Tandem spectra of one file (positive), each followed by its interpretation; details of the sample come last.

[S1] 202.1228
102.0918:16 145.0885:9 173.0832:15 174.0913:429[C11H12NO+ loss of C2H4] 175.0947:35 202.1226:999[precursor]
Identity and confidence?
Tentatively 6-ethoxy-2,4-dimethylquinoline, CCOc1ccc2nc(C)cc(C)c2c1 (C13H15NO, [M+H]+). Estimated probability 0.66. It comes off at 19 s.
Possible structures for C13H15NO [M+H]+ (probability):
  66% 6-ethoxy-2,4-dimethylquinoline, CCOc1ccc2nc(C)cc(C)c2c1
  34% none of these

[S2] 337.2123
59.0612:999[C2H7N2+] 80.9485:115 103.0759:133[C5H11O2+] 166.9123:24
Which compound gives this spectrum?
Tentative composition C18H29N2O4+. Estimated probability 0.52. It comes off at 8 s.
Possible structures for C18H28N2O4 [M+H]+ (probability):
  34% Acebutolol, CCCC(=O)Nc1ccc(OCC(O)CNC(C)C)c(C(C)=O)c1
  66% none of these

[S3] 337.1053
59.0612:157 71.0498:116[C4H7O+] 74.0969:34 78.9949:25[C3H4K+] 83.0497:199[C5H7O+] 88.1125:13 97.0054:607[C3H6KO+] 101.0603:101[C5H9O2+] 112.9996:23 117.0103:80[C6H6K+] 119.0705:152[C5H11O3+] 137.0808:14 146.0809:23 147.0206:48[C7H8KO+] 149.0363:47[C7H10KO+] 165.0306:76[C7H10KO2+] 167.0466:55[C7H12KO2+] 174.0760:74 183.0411:14 195.0413:46[C8H12KO3+] 197.0572:370[C8H14KO3+] 213.0518:47[C8H14KO4+] 215.0677:560[C8H16KO4+] 229.0016:23 243.0184:141 259.0122:32 261.0284:64 275.0436:41 291.0389:54 293.0550:460 321.0493:33 337.1039:999[precursor]
What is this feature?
Tentative composition C15H22KO6+. This ion alone may not settle the call. Estimated probability 0.72. It comes off at 38 s.

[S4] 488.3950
57.0707:390[C4H9+] 59.0615:33 67.0551:47[C5H7+] 73.0291:30 74.0974:152 80.9487:70 90.9773:110 109.1022:48[C8H13+] 127.1119:402[C8H15O+] 133.0855:28 209.7974:29 327.2529:999[C19H35O4+] 327.2889:45[C20H39O3+] 328.2544:85
Which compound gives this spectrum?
Tentative composition C27H54NO6+. It comes off at 5 s.

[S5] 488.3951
57.0708:526[C4H9+] 59.0614:22 63.8915:25 67.0548:24 74.0971:141 80.9485:56 84.0912:25 88.9107:28 90.9773:133 105.9156:27 109.1014:113[C8H13+] 127.1118:373[C8H15O+] 139.0328:27 226.9511:35 327.2531:999[C19H35O4+] 327.2896:50[C20H39O3+] 328.2574:115 481.6843:30
Which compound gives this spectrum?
Tentative composition C27H54NO6+. It comes off at 34 s.

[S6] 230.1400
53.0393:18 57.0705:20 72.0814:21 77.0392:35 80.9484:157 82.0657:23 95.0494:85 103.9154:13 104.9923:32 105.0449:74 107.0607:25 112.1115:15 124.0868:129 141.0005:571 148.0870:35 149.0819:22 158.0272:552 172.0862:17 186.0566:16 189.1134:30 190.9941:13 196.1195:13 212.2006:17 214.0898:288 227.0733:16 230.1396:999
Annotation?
Tentative composition C12H16N5+. This spectrum alone may not be enough to confirm it. Some main peaks are unassigned, so the spectrum may be mixed. It comes off at 7 s.

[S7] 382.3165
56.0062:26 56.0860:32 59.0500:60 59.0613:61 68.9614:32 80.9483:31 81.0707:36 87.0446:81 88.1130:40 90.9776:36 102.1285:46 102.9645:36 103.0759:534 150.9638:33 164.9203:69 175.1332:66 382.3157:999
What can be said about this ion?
Fragments with one fitting formula: 102.1285 C6H16N+, 88.1130 C5H14N+, 87.0446 C4H7O2+, 81.0707 C6H9+, 59.0613 C2H7N2+, 59.0500 C3H7O+. Tentative formulas, best first: C20H40N5O2+ 0.17. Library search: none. It comes off at 29 s.

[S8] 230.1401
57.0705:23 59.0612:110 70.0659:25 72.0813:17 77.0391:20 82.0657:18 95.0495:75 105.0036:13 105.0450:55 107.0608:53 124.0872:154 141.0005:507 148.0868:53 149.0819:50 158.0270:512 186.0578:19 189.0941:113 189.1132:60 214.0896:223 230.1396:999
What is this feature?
Tentative composition C11H20NO4+. This scan alone may not settle the call. Some main peaks are unassigned, so the spectrum may be mixed. It comes off at 36 s.

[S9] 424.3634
58.0421:62 59.0611:26 73.0291:125[C3H5O2+] 80.0549:26 80.9487:104 82.9454:22 87.0446:67[C4H7O2+] 88.1126:999 89.0603:559 89.1159:30 90.0633:23 102.0681:28 102.1282:59 124.0810:31 133.0861:239 177.1119:137 221.1384:64
Best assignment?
Tentative composition C22H50NO6+. Likely class: Organooxygen compounds. Estimated probability 0.86. It comes off at 36 s.

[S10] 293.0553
71.0498:201[C4H7O+] 78.9949:41 83.0497:231[C5H7O+] 97.0053:999[CH6O3P+] 101.0601:134[C5H9O2+] 117.0101:91 119.0704:159[C5H11O3+] 137.0809:22 147.0203:28 149.0361:89[C5H10O3P+] 165.0310:59[C5H10O4P+] 167.0465:66[C5H12O4P+] 197.0572:289[C6H14O5P+ loss of CH5O3P] 215.0674:308 243.0178:84[C6H13O6P2+ loss of CH6O2]
What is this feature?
Ion C7H19O8P2+, likely [M+H]+ of C7H18O8P2; structure open. Likely class: Organic phosphonic acids and derivatives. This scan alone may not settle the call. Estimated probability 0.88. It comes off at 38 s.
Possible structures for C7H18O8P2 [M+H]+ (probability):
  37% CP(=O)(O)OCC(CO)(CO)COP(C)(=O)O
  63% none of these

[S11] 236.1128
56.0504:31 57.0342:40 57.0706:20 90.9772:47 91.9358:39 104.0711:111 113.0603:199[C6H9O2+] 141.0004:29 143.1259:27 159.0651:999[C7H11O4+ loss of C2H7NO2] 160.0685:44 177.0542:43 194.1542:54 219.0478:134
Identity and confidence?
Likely triacetin, CC(=O)OCC(COC(C)=O)OC(C)=O or a close isomer (C9H14O6, [M+NH4]+). Estimated probability 0.83. It comes off at 35 s.
Possible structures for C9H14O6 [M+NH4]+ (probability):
  42% triacetin, CC(=O)OCC(COC(C)=O)OC(C)=O
  4% 1,1-diacetyloxypropan-2-yl acetate, CC(=O)OC(C)C(OC(C)=O)OC(C)=O
  54% none of these

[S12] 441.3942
57.0707:486[C4H9+] 59.0612:999 71.0862:758[C5H11+] 80.9485:64 85.1018:269[C6H13+] 91.9357:116 101.0602:680[C5H9O2+] 111.0446:406[C6H7O2+] 129.0548:574[C6H9O3+] 147.0652:430[C6H11O4+] 148.0149:65 166.1779:62 311.2569:88[C19H35O3+] 340.8954:78 373.2582:60
What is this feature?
Ion C27H53O4+, likely [M+H]+ of C27H52O4; structure open. Likely class: Fatty Acyls. Estimated probability 0.89. It comes off at 35 s.
Possible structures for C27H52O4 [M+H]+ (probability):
  14% CCCCCCCCCCCCCOC(=O)CCCCC(=O)OCCCCCCCC (in silico)
  86% none of these

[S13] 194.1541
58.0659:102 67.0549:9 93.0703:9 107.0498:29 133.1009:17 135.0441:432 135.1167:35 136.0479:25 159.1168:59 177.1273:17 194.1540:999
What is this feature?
Ion C12H20NO+, likely [M+H]+ of C12H19NO; structure open. It comes off at 5 s.

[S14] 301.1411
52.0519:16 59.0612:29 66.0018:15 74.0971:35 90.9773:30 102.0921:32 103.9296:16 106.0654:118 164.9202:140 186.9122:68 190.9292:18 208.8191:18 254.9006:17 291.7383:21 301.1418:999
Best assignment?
Fragments with one fitting formula: 106.0654 C7H8N+, 102.0921 C5H12NO+, 74.0971 C4H12N+, 59.0612 C2H7N2+. No formula scored well. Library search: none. It comes off at 3 s.

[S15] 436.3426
57.0707:60[C4H9+] 59.0612:80 71.0863:156[C5H11+] 74.0970:53 88.1125:29 89.0602:80 102.1282:76 114.0665:90 116.1434:25 133.0859:41 149.0234:999[C8H5O3+] 150.0270:37 167.0339:175[C8H7O4+] 279.1594:39 321.1299:21
Best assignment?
Ion C26H46NO4+, likely [M+NH4]+ of C26H42O4; structure open. Likely class: Benzene and substituted derivatives. Estimated probability 0.90. It comes off at 37 s.
Possible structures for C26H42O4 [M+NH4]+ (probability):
  11% Dinonyl phthalate, CCCCCCCCCOC(=O)c1ccccc1C(=O)OCCCCCCCCC
  5% Octyl decyl phthalate, CCCCCCCCCCOC(=O)c1ccccc1C(=O)OCCCCCCCC
  4% 1-O-heptyl 2-O-undecyl benzene-1,2-dicarboxylate, CCCCCCCCCCCOC(=O)c1ccccc1C(=O)OCCCCCCC
  3% bis(2-ethylheptyl) benzene-1,2-dicarboxylate, CCCCCC(CC)COC(=O)c1ccccc1C(=O)OCC(CC)CCCCC
  77% none of these

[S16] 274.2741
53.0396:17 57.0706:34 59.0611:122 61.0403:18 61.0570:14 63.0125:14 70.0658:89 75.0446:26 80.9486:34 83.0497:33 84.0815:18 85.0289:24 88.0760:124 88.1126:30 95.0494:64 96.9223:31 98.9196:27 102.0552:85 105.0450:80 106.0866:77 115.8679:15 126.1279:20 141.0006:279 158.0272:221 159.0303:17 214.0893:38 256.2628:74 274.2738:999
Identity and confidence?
Composition C16H36NO2+; not identified further. It comes off at 36 s.

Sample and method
Source: Homo sapiens
Run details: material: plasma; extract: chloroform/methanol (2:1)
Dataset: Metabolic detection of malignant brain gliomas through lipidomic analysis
Tags: Malignant brain gliomas, Lipidomics
